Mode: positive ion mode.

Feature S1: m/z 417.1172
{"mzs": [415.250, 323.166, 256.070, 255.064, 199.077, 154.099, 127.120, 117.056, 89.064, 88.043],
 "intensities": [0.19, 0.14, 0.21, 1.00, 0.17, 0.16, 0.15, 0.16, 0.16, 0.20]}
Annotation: C21H21O9+; most likely C21H20O9 as [M+H]+. No structure assigned. Much of the strong signal is not assigned to this ion. RT = 2.7 min

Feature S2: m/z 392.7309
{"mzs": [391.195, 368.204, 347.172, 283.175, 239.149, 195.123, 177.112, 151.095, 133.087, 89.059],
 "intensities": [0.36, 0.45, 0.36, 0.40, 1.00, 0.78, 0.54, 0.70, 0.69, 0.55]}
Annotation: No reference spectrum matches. Formula: undetermined. Low-mass fragments fit 89.059 C4H9O2+. RT = 3.0 min

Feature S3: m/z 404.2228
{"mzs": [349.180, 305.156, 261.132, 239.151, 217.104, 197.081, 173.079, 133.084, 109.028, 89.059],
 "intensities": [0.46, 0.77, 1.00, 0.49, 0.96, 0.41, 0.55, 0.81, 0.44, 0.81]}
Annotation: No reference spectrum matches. Formula: undetermined. Low-mass fragments fit 89.059 C4H9O2+. RT = 3.0 min

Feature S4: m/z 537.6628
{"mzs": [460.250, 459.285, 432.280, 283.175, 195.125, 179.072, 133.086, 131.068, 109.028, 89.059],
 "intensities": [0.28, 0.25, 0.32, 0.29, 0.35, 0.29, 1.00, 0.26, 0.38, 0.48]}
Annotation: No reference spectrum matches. Formula: undetermined. Low-mass fragments fit 89.059 C4H9O2+. RT = 3.8 min

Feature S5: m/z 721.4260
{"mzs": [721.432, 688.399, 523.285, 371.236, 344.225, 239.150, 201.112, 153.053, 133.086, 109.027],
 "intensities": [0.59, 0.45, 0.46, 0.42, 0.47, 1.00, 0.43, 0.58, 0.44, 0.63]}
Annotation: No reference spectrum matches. Formula: undetermined. RT = 4.0 min

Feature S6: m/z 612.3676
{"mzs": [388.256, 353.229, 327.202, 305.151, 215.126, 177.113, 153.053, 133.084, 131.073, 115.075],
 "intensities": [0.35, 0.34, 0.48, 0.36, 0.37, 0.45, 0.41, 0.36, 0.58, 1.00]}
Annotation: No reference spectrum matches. Candidate ion formulas, none certain: C32H55NO8P+, score 0.16. RT = 4.1 min

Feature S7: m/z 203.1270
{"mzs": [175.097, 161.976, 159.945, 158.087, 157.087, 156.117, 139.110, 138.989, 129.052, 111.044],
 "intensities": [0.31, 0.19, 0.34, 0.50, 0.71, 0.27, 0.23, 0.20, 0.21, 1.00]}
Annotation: Best ion formula, uncertain: C10H19O4+. A better scan would help confirm this. Much of the strong signal is not assigned to this ion. RT = 4.5 min

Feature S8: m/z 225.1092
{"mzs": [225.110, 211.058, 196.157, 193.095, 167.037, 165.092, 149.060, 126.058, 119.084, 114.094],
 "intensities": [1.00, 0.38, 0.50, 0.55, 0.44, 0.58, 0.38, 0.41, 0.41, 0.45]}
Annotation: Best ion formula, uncertain: C10H18NaO4+. This ion alone may not settle the call. Much of the strong signal is not assigned to this ion. RT = 4.6 min

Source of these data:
Organism: Homo sapiens
MS platform: maXis
Method: C18 positive ESI, maXis Q-TOF
Clinical group: healthy
Time: week 9
Treatment: personal products resumed
Material: skin swab, Face
Project: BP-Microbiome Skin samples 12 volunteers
